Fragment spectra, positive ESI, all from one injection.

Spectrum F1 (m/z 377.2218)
377.223:183 <C24H29N2O2+ precursor>, 175.130:98, 174.128:999 <C12H16N+>, 159.104:44, 158.096:29, 145.088:26, 144.082:25, 134.097:174 <C9H12N+>, 132.081:77 <C9H10N+>, 118.065:42 <C8H8N+>, 117.059:30
Annotation: Tentative composition C24H29N2O2+. Estimated probability 0.70. tR 577 s.

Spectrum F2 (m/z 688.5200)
688.520:999 <C34H74NO12+ precursor>, 671.493:72 <C34H71O12+ loss of NH3>, 257.249:27, 177.112:116 <C8H17O4+>, 169.195:20, 133.086:398 <C6H13O3+>, 131.069:22, 117.092:54, 99.117:19, 97.102:28, 90.063:30, 89.060:888 <C4H9O2+>, 87.045:61 <C4H7O2+>, 85.101:111 <C6H13+>, 71.086:57 <C5H11+>, 45.034:24
Annotation: Tentatively CCCCCCCCCCCCOCCOCCOCCOCCOCCOCCOCCOCCOCCOCCOCCO or a related isomer (C34H70O12, [M+NH4]+). Likely class: Organooxygen compounds. Estimated probability 0.55. tR 624 s.
Possible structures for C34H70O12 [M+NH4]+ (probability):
  CCCCCCCCCCCCOCCOCCOCCOCCOCCOCCOCCOCCOCCOCCOCCO, p=0.55
  other, p=0.45

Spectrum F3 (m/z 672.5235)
672.524:337 <C34H74NO11+ precursor>, 656.506:21, 655.503:50, 285.279:33, 221.142:24, 177.112:70 <C8H17O4+>, 134.091:21, 133.086:421 <C6H13O3+>, 127.155:21, 117.092:73 <C6H13O2+>, 113.133:26, 107.071:24, 97.101:36, 89.060:999 <C4H9O2+>, 87.045:45 <C4H7O2+>, 85.101:125 <C6H13+>, 83.087:25, 73.064:27, 71.085:85 <C5H11+>, 57.071:34, 45.034:55 <C2H5O+>
Annotation: Tentatively CCCCCCCCCCCCCCOCCOCCOCCOCCOCCOCCOCCOCCOCCOCCO or a related isomer (C34H70O11, [M+NH4]+). Likely class: Organooxygen compounds. Estimated probability 0.59. tR 669 s.
Possible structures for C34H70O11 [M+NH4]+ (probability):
  CCCCCCCCCCCCCCOCCOCCOCCOCCOCCOCCOCCOCCOCCOCCO, p=0.59
  other, p=0.41

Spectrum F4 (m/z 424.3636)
408.339:186, 407.337:999 <C22H47O6+ loss of NH3>, 301.275:27, 257.248:113, 240.151:44, 239.149:635 <C10H23O6+ loss of C12H27N>, 213.221:40 <C14H29O+>, 195.123:43 <C8H19O5+>, 177.112:247, 169.195:66 <C12H25+>, 151.096:43 <C6H15O4+>, 134.090:23, 133.086:730, 113.133:25, 89.060:502, 85.101:51 <C6H13+>, 57.070:24, 45.034:22
Annotation: Likely Laureth-5, CCCCCCCCCCCCOCCOCCOCCOCCOCCO or a close isomer (C22H46O6, [M+NH4]+). Likely class: Organooxygen compounds. Estimated probability 0.80. tR 629 s.
Possible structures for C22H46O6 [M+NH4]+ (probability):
  Laureth-5, CCCCCCCCCCCCOCCOCCOCCOCCOCCO, p=0.80
  other, p=0.20

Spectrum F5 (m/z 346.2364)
175.132:62, 174.128:522 <C12H16N+ loss of C9H16O3>, 166.087:525 <C9H12NO2+ loss of C12H20O>, 132.080:71 <C9H10N+>, 120.081:999 <C8H10N+>, 118.065:51 <C8H8N+>, 107.050:47 <C7H7O+>, 103.052:35
Annotation: Ion C21H32NO3+, likely [M+H]+ of C21H31NO3; structure open. Likely class: Carboxylic acids and derivatives. Estimated probability 0.81. tR 580 s.

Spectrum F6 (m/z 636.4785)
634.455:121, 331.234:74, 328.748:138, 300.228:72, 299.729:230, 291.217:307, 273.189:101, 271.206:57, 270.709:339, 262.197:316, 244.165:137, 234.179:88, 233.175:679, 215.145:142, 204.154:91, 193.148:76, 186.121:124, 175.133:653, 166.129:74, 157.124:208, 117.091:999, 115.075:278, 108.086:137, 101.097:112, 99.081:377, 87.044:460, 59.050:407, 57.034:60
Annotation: By mass alone: 117.091 C6H13O2+, 115.075 C6H11O2+, 99.081 C6H11O+, 87.044 C4H7O2+, 59.050 C3H7O+, 57.034 C3H5O+. Formula: undetermined. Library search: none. tR 670 s.

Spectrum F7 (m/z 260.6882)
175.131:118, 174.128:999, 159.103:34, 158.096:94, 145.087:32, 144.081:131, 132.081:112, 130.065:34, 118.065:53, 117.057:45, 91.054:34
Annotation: Formula: undetermined. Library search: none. tR 621 s.

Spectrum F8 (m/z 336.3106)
319.284:96 <C18H39O4+ loss of NH3>, 169.195:36, 152.100:40, 151.097:999 <C6H15O4+ loss of C12H27N>, 133.086:354, 107.071:99 <C4H11O3+>, 90.064:25, 89.060:810, 85.101:70 <C6H13+>, 71.085:54 <C5H11+>, 57.071:41 <C4H9+>, 45.034:39
Annotation: Likely Triethylene Glycol Monododecyl Ether, CCCCCCCCCCCCOCCOCCOCCO or a close isomer (C18H38O4, [M+NH4]+). Likely class: Organooxygen compounds. Estimated probability 0.72. tR 631 s.
Possible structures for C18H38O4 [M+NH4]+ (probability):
  Triethylene Glycol Monododecyl Ether, CCCCCCCCCCCCOCCOCCOCCO, p=0.72
  2-[2-[2-(10-methylundecoxy)ethoxy]ethoxy]ethanol, CC(C)CCCCCCCCCOCCOCCOCCO, p=0.06
  2-[2-[2-(3-methylundecoxy)ethoxy]ethoxy]ethanol, CCCCCCCCC(C)CCOCCOCCOCCO, p=0.05
  2-[2-[2-(9-methylundecoxy)ethoxy]ethoxy]ethanol, CCC(C)CCCCCCCCOCCOCCOCCO, p=0.04
  2-[2-[2-(5-methylundecoxy)ethoxy]ethoxy]ethanol, CCCCCCC(C)CCCCOCCOCCOCCO, p=0.03
  other, p=0.10

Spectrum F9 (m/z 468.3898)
468.390:85 <C24H54NO7+ precursor>, 452.366:218, 451.363:999 <C24H51O7+ loss of NH3>, 301.273:61, 284.179:24, 283.175:307 <C12H27O7+ loss of C12H27N>, 258.251:22, 257.247:150 <C16H33O2+>, 239.149:25, 221.137:25, 213.221:41 <C14H29O+>, 177.112:210, 169.194:44, 133.086:398, 89.060:351, 85.101:30, 71.086:20, 45.034:23
Annotation: Likely Hexaethylene glycol monododecyl ether, CCCCCCCCCCCCOCCOCCOCCOCCOCCOCCO or a close isomer (C24H50O7, [M+NH4]+). Estimated probability 0.70. tR 629 s.
Possible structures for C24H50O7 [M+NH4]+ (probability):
  Hexaethylene glycol monododecyl ether, CCCCCCCCCCCCOCCOCCOCCOCCOCCOCCO, p=0.70
  other, p=0.30

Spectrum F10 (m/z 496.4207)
496.422:91 <C26H58NO7+ precursor>, 480.397:210, 479.393:999 <C26H55O7+ loss of NH3>, 329.304:46, 285.279:96, 284.177:29, 283.175:315 <C12H27O7+>, 221.139:30, 197.226:22, 195.122:22, 177.112:224, 133.086:421, 107.070:21, 89.060:441, 85.101:69 <C6H13+>, 73.065:20, 71.086:51 <C5H11+>
Annotation: Tentatively 3,6,9,12,15,18-Hexaoxadotriacontan-1-ol, CCCCCCCCCCCCCCOCCOCCOCCOCCOCCOCCO or a related isomer (C26H54O7, [M+NH4]+). Estimated probability 0.67. tR 673 s.
Possible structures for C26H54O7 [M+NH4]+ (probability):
  3,6,9,12,15,18-Hexaoxadotriacontan-1-ol, CCCCCCCCCCCCCCOCCOCCOCCOCCOCCOCCO, p=0.67
  other, p=0.33

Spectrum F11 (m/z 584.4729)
584.473:999 <C30H66NO9+ precursor>, 569.449:19, 568.450:124, 567.446:568 <C30H63O9+ loss of NH3>, 372.229:18, 371.227:89 <C16H35O9+>, 329.305:49, 285.278:89 <C18H37O2+>, 283.175:15, 265.166:15, 241.253:15, 221.138:49 <C10H21O5+>, 197.226:19, 177.112:151 <C8H17O4+>, 133.086:272 <C6H13O3+>, 117.091:28 <C6H13O2+>, 107.071:12, 97.102:17, 90.062:20, 89.060:551 <C4H9O2+>, 87.044:35 <C4H7O2+>, 85.102:92 <C6H13+>, 73.065:12, 71.086:33 <C5H11+>, 57.070:18, 45.034:27 <C2H5O+>
Annotation: Tentatively CCCCCCCCCCCCCCOCCOCCOCCOCCOCCOCCOCCOCCO or a related isomer (C30H62O9, [M+NH4]+). Likely class: Organooxygen compounds. Estimated probability 0.62. tR 671 s.
Possible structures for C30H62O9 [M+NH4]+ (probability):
  CCCCCCCCCCCCCCOCCOCCOCCOCCOCCOCCOCCOCCO, p=0.62
  other, p=0.38

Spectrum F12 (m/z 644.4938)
644.493:999 <C32H70NO11+ precursor>, 628.473:31, 627.467:159 <C32H67O11+ loss of NH3>, 459.279:17, 301.273:11, 283.174:11, 257.246:19, 221.139:13, 177.112:73 <C8H17O4+>, 134.092:12, 133.086:214 <C6H13O3+>, 117.091:21 <C6H13O2+>, 99.118:12, 97.101:12, 90.064:21, 89.060:503 <C4H9O2+>, 87.044:23 <C4H7O2+>, 85.101:63 <C6H13+>, 71.086:16, 57.070:22 <C4H9+>, 45.033:23 <C2H5O+>
Annotation: Tentatively CCCCCCCCCCCCOCCOCCOCCOCCOCCOCCOCCOCCOCCOCCO or a related isomer (C32H66O11, [M+NH4]+). Likely class: Organooxygen compounds. Estimated probability 0.51. tR 625 s.
Possible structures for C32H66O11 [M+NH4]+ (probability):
  CCCCCCCCCCCCOCCOCCOCCOCCOCCOCCOCCOCCOCCOCCO, p=0.51
  other, p=0.49

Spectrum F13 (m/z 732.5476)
732.547:250 <C36H78NO13+ precursor>, 221.141:26, 177.113:78 <C8H17O4+>, 169.194:41, 133.086:547 <C6H13O3+>, 131.070:22, 117.091:45 <C6H13O2+>, 113.133:21, 111.117:26, 99.117:29, 90.063:38, 89.060:999 <C4H9O2+>, 87.045:74 <C4H7O2+>, 85.102:148 <C6H13+>, 73.065:35, 71.086:77 <C5H11+>, 57.070:21, 45.035:50 <C2H5O+>
Annotation: Tentatively CCCCCCCCCCCCOCCOCCOCCOCCOCCOCCOCCOCCOCCOCCOCCOCCO or a related isomer (C36H74O13, [M+NH4]+). Likely class: Organooxygen compounds. Estimated probability 0.53. tR 623 s.
Possible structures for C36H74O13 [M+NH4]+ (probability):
  CCCCCCCCCCCCOCCOCCOCCOCCOCCOCCOCCOCCOCCOCCOCCOCCO, p=0.53
  other, p=0.47

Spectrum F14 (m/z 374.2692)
191.186:31, 167.091:43, 166.087:614 <C9H12NO2+>, 121.086:34, 120.081:999 <C8H10N+>
Annotation: Ion C23H36NO3+, likely [M+H]+ of C23H35NO3; structure open. Likely class: Carboxylic acids and derivatives. Estimated probability 0.89. tR 613 s.

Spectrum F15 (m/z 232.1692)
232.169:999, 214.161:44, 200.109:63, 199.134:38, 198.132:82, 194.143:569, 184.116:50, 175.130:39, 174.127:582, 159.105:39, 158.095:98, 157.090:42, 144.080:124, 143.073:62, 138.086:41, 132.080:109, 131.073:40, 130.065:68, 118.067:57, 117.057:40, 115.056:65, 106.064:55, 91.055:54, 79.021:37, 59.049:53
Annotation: Tentative composition C15H22NO+. The call may need more than this one scan. tR 636 s.

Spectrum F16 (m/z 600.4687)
600.468:999 <C30H66NO10+ precursor>, 585.447:9, 584.443:74, 583.441:368 <C30H63O10+ loss of NH3>, 415.253:37 <C18H39O10+ loss of C12H27N>, 353.213:9, 301.274:36 <C18H37O3+>, 257.248:63 <C16H33O2+>, 221.139:24 <C10H21O5+>, 177.112:92 <C8H17O4+>, 169.195:8, 134.090:11, 133.086:195 <C6H13O3+>, 117.090:18, 107.070:8, 90.063:17, 89.060:346 <C4H9O2+>, 87.045:16 <C4H7O2+>, 85.101:36 <C6H13+>, 83.084:7, 71.086:22 <C5H11+>, 57.070:8, 45.033:11
Annotation: Tentatively Polidocanol, CCCCCCCCCCCCOCCOCCOCCOCCOCCOCCOCCOCCOCCO or a related isomer (C30H62O10, [M+NH4]+). Estimated probability 0.55. tR 627 s.
Possible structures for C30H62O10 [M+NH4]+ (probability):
  Polidocanol, CCCCCCCCCCCCOCCOCCOCCOCCOCCOCCOCCOCCOCCO, p=0.55
  other, p=0.45

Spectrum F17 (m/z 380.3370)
364.314:135, 363.311:820 <C20H43O5+ loss of NH3>, 257.247:48, 213.222:24, 196.127:58, 195.123:999 <C8H19O5+ loss of C12H27N>, 177.112:200, 169.194:80, 151.097:65 <C6H15O4+>, 134.090:24, 133.086:723, 107.071:91 <C4H11O3+>, 89.060:743, 85.101:46 <C6H13+>, 71.086:55 <C5H11+>, 57.070:40, 45.034:47 <C2H5O+>
Annotation: Likely 3,6,9,12-Tetraoxatetracosan-1-ol, CCCCCCCCCCCCOCCOCCOCCOCCO or a close isomer (C20H42O5, [M+NH4]+). Likely class: Organooxygen compounds. Estimated probability 0.81. tR 630 s.
Possible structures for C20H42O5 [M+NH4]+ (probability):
  3,6,9,12-Tetraoxatetracosan-1-ol, CCCCCCCCCCCCOCCOCCOCCOCCO, p=0.81
  2-[2-[2-[2-(3-methylundecoxy)ethoxy]ethoxy]ethoxy]ethanol, CCCCCCCCC(C)CCOCCOCCOCCOCCO, p=0.06
  other, p=0.13

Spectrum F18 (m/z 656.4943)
656.492:419 <C33H70NO11+ precursor>, 640.465:28, 639.471:58 <C33H67O11+ loss of NH3>, 331.249:28, 273.204:60, 233.173:50, 216.165:25, 215.165:337 <C12H23O3+>, 175.133:109 <C9H19O3+>, 158.127:61, 157.122:999 <C9H17O2+>, 117.091:53 <C6H13O2+>, 115.076:170 <C6H11O2+>, 101.096:51 <C6H13O+>, 99.080:298 <C6H11O+>, 81.071:49, 59.050:49 <C3H7O+>, 57.034:192 <C3H5O+>
Annotation: Ion C33H70NO11+, likely [M+NH4]+ of C33H66O11; structure open. Estimated probability 0.79. tR 588 s.
Possible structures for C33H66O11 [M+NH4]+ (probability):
  C=CCOCC(C)OCC(C)OCC(C)OCC(C)OCC(C)OCC(C)OCC(C)OCC(C)OCC(C)OCC(C)O (in silico), p=0.09
  C=CCOC(C)COC(C)COC(C)COC(C)COC(C)COC(C)COC(C)COC(C)COC(C)COC(C)CO (in silico), p=0.06
  C=CCOCCCOCCCOCCCOCCCOCCCOCCCOCCCOCCCOCCCOCC(C)O, p=0.05
  CCC(C)(C)C(=O)OCC(C)OCC(C)OCC(C)OCC(C)OCC(C)OCC(C)OCC(C)OCC(C)OCC(C)O, p=0.03
  other, p=0.77

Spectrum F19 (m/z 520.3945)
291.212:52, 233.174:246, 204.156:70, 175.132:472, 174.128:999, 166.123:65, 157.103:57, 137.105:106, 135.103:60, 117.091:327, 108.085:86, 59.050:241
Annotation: By mass alone: 174.128 C12H16N+, 166.123 C10H16NO+, 59.050 C3H7O+. Formula: undetermined. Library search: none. tR 620 s.

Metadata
MS platform: ESI-qQTOF Impact II
Sample metadata: extract: ethyl acetate crude extract; method: positive mode UPLC-MS/MS; run type: medium control; medium: TSB
Title: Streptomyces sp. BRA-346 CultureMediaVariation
